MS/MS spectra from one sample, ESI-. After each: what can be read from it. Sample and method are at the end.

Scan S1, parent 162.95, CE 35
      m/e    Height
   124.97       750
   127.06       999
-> Best ion formula, uncertain: C6H3Cl2O-. What was isolated is the M+2 isotope of that ion. Observed at 43.2 min.

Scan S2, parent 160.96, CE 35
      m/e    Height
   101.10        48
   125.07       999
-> Composition C6H3Cl2O-; not identified further. This scan alone may not settle the call. Observed at 43.3 min.

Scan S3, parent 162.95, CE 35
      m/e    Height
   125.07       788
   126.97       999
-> Best ion formula, uncertain: C6H3Cl2O-. What was isolated is the M+2 isotope of that ion. Observed at 43.3 min.

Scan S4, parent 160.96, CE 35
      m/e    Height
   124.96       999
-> Composition C6H3Cl2O-; not identified further. May be an in-source fragment. Observed at 43.3 min.

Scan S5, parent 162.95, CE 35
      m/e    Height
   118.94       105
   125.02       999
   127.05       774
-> Best ion formula, uncertain: C6H3Cl2O-. What was isolated is the M+2 isotope of that ion. Observed at 43.3 min.

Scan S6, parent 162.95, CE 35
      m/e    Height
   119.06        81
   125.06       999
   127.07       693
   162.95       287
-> Best ion formula, uncertain: C6H3Cl2O-. What was isolated is the M+2 isotope of that ion. Observed at 43.3 min.

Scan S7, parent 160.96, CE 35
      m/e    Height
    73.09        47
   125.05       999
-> Composition C6H3Cl2O-; not identified further. This scan alone may not settle the call. Observed at 43.3 min.

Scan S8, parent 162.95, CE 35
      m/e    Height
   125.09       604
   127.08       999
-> Best ion formula, uncertain: C6H3Cl2O-. What was isolated is the M+2 isotope of that ion. Observed at 43.4 min.

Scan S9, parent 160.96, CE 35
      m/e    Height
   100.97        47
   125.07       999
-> Composition C6H3Cl2O-; not identified further. This scan alone may not settle the call. Observed at 43.4 min.

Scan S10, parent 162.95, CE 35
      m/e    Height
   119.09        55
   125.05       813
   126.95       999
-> Best ion formula, uncertain: C6H3Cl2O-. What was isolated is the M+2 isotope of that ion. Observed at 43.4 min.

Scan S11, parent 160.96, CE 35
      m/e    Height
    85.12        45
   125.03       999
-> Composition C6H3Cl2O-; not identified further. This scan alone may not settle the call. Observed at 43.4 min.

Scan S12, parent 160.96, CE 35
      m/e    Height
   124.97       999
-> Reads as inorganic or metal-containing ion. Observed at 43.4 min.

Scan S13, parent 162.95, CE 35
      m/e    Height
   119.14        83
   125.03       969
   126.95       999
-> Best ion formula, uncertain: C6H3Cl2O-. What was isolated is the M+2 isotope of that ion. Observed at 43.4 min.

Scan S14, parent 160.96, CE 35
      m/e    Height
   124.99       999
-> Composition C6H3Cl2O-; not identified further. This scan alone may not settle the call. Observed at 43.5 min.

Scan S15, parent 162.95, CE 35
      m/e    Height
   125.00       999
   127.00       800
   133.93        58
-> Best ion formula, uncertain: C6H3Cl2O-. What was isolated is the M+2 isotope of that ion. Observed at 43.5 min.

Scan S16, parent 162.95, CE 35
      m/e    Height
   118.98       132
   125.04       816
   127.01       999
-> Best ion formula, uncertain: C6H3Cl2O-. What was isolated is the M+2 isotope of that ion. Observed at 43.5 min.

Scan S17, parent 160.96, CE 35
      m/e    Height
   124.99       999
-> Composition C6H3Cl2O-; not identified further. This scan alone may not settle the call. Observed at 43.5 min.

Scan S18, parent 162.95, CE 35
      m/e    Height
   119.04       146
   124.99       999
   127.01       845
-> Best ion formula, uncertain: C6H3Cl2O-. What was isolated is the M+2 isotope of that ion. Observed at 43.5 min.

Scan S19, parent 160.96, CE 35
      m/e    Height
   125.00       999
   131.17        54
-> Composition C6H3Cl2O-; not identified further. This scan alone may not settle the call. Observed at 43.6 min.

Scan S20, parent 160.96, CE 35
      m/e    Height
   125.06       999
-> Composition C6H3Cl2O-; not identified further. This scan alone may not settle the call. Observed at 43.6 min.

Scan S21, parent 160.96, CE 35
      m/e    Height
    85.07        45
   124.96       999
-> Composition C6H3Cl2O-; not identified further. This scan alone may not settle the call. Observed at 43.6 min.

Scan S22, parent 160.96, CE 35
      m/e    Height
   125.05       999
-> Composition C6H3Cl2O-; not identified further. This scan alone may not settle the call. Observed at 43.6 min.

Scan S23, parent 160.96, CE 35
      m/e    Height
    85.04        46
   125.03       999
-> Composition C6H3Cl2O-; not identified further. This scan alone may not settle the call. Observed at 43.7 min.

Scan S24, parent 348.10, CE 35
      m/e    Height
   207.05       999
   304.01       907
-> Best ion formula, uncertain: C16H18N3O4S-. This scan alone may not settle the call. Observed at 43.7 min.

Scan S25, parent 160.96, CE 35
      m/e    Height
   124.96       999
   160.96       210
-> Reads as inorganic or metal-containing ion. Observed at 43.7 min.

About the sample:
Listed for the study as a whole: Jatropha curcas, blank sample
MS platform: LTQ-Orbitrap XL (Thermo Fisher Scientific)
Sample: dev stage: stage 1 (female flower-buds); organism: Jatropha curcas; isolate: KDRI2022_SE15_JC0001; tissue: fruit
Dataset: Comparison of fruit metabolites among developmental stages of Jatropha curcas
